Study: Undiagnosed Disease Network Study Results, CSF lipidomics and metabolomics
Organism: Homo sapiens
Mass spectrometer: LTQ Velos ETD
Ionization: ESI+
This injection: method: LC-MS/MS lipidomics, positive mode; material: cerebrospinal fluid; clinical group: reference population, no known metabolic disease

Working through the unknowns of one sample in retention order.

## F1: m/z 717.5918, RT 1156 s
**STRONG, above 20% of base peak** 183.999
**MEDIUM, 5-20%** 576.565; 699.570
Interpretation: Composition C40H82N2O6P+; not identified further. This scan alone may not settle the call.

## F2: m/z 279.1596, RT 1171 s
**STRONG, above 20% of base peak** 149.024 [C8H5O3+ (C8H18O lost)]
**WEAK, below 5%** 279.159 [C16H23O4+ (precursor)]
Interpretation: C16H23O4+; most likely C16H22O4 as [M+H]+. No structure assigned.
Structure candidates for C16H22O4 [M+H]+, most likely first: Diisobutyl phthalate, CC(C)COC(=O)c1ccccc1C(=O)OCC(C)C 0.16 | Octyl hydrogen phthalate, CCCCCCCCOC(=O)c1ccccc1C(=O)O 0.06 | Dibutyl phthalate, CCCCOC(=O)c1ccccc1C(=O)OCCCC 0.06 | other 0.72

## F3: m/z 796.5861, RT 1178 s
**STRONG, above 20% of base peak** 184.040 [C11H6NO2+]; 753.494
**MEDIUM, 5-20%** 655.549; 737.560
**WEAK, below 5%** 510.526; 673.636; 763.580
Interpretation: Tentative composition C45H83NO8P+.

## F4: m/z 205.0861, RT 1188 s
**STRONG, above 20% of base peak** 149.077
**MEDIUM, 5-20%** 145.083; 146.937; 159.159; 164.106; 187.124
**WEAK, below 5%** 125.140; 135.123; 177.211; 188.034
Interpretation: Tentative composition C12H13O3+. This scan alone may not settle the call. Some main peaks are unassigned, so the spectrum may be mixed.

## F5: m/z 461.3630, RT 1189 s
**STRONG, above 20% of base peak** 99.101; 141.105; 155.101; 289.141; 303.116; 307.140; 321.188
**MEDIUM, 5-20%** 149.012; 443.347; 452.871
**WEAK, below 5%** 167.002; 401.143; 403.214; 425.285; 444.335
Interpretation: Composition C29H49O4+; not identified further. This scan alone may not settle the call. Some main peaks are unassigned, so the spectrum may be mixed.

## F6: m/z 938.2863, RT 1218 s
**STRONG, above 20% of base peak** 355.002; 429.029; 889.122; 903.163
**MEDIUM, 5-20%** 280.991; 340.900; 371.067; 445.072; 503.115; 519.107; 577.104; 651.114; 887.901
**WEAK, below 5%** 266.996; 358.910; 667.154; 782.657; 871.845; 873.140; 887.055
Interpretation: Reads as siloxane background ion. This scan alone may not settle the call.

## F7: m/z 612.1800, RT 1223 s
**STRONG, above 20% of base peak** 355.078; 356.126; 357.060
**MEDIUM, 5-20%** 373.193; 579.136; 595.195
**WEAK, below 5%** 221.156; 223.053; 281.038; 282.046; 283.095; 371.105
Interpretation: Reads as siloxane background ion. This scan alone may not settle the call.

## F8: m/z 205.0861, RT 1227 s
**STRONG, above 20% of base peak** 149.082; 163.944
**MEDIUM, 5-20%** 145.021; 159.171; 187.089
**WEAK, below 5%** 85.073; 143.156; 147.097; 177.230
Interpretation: Tentative composition C12H13O3+. This scan alone may not settle the call. Some main peaks are unassigned, so the spectrum may be mixed.
